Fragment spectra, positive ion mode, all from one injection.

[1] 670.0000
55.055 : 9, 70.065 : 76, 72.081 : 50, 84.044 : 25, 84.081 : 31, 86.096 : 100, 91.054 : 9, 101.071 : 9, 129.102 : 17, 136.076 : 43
Small ions: 136.076 C8H10NO+, 129.102 C6H13N2O+, 101.071 C4H9N2O+, 91.054 C7H7+, 86.096 C5H12N+, 84.081 C5H10N+, 84.044 C4H6NO+, 72.081 C4H10N+, 70.065 C4H8N+, 55.055 C4H7+. No formula scored well. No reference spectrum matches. Retention time: 4.3 min.

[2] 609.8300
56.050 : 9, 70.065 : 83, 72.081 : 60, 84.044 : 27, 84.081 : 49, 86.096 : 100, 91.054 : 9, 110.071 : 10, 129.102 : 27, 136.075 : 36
Small ions: 136.075 C8H10NO+, 129.102 C6H13N2O+, 110.071 C5H8N3+, 91.054 C7H7+, 86.096 C5H12N+, 84.081 C5H10N+, 84.044 C4H6NO+, 72.081 C4H10N+, 70.065 C4H8N+, 56.050 C3H6N+. No formula scored well. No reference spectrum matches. Retention time: 4.3 min.

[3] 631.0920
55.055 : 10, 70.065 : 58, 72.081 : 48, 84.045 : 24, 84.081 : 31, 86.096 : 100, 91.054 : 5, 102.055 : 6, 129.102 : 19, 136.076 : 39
Small ions: 136.076 C8H10NO+, 129.102 C6H13N2O+, 102.055 C4H8NO2+, 91.054 C7H7+, 86.096 C5H12N+, 84.081 C5H10N+, 84.045 C4H6NO+, 72.081 C4H10N+, 70.065 C4H8N+, 55.055 C4H7+. No formula scored well. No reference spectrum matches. Retention time: 4.3 min.

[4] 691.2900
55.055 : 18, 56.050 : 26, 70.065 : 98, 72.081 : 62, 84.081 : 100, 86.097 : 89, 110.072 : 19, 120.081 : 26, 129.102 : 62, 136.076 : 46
Small ions: 136.076 C8H10NO+, 129.102 C6H13N2O+, 120.081 C8H10N+, 86.097 C5H12N+, 84.081 C5H10N+, 72.081 C4H10N+, 70.065 C4H8N+, 56.050 C3H6N+, 55.055 C4H7+. No formula scored well. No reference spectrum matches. Retention time: 4.3 min.

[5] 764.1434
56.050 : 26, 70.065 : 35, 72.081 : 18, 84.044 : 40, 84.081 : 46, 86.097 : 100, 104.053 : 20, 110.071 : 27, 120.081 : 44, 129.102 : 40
Small ions: 129.102 C6H13N2O+, 120.081 C8H10N+, 110.071 C5H8N3+, 86.097 C5H12N+, 84.081 C5H10N+, 84.044 C4H6NO+, 72.081 C4H10N+, 70.065 C4H8N+, 56.050 C3H6N+. No formula scored well. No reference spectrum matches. Retention time: 4.4 min.

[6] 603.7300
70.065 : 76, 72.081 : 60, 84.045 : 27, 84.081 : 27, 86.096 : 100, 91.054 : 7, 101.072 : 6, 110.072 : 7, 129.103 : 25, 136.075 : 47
Small ions: 136.075 C8H10NO+, 129.103 C6H13N2O+, 101.072 C4H9N2O+, 91.054 C7H7+, 86.096 C5H12N+, 84.081 C5H10N+, 84.045 C4H6NO+, 72.081 C4H10N+, 70.065 C4H8N+. No formula scored well. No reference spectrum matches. Retention time: 4.3 min.

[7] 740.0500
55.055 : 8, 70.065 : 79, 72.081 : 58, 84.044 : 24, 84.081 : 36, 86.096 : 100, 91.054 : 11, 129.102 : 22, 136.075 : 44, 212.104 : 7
Small ions: 136.075 C8H10NO+, 129.102 C6H13N2O+, 91.054 C7H7+, 86.096 C5H12N+, 84.081 C5H10N+, 84.044 C4H6NO+, 72.081 C4H10N+, 70.065 C4H8N+. No formula scored well. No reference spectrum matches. Retention time: 4.4 min.

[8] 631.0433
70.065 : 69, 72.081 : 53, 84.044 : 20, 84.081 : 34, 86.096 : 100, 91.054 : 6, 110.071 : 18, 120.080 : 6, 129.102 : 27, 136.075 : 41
Small ions: 136.075 C8H10NO+, 129.102 C6H13N2O+, 120.080 C8H10N+, 110.071 C5H8N3+, 91.054 C7H7+, 86.096 C5H12N+, 84.081 C5H10N+, 84.044 C4H6NO+, 72.081 C4H10N+, 70.065 C4H8N+. No formula scored well. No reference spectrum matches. Retention time: 4.4 min.

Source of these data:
Species: Mus musculus
MS platform: Q Exactive
Sex: female
Material: uterine cervix
Extract: methanol-water (1:1)
Method: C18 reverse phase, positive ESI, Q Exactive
Dataset: ABX 3D Mouse Plates 17-21
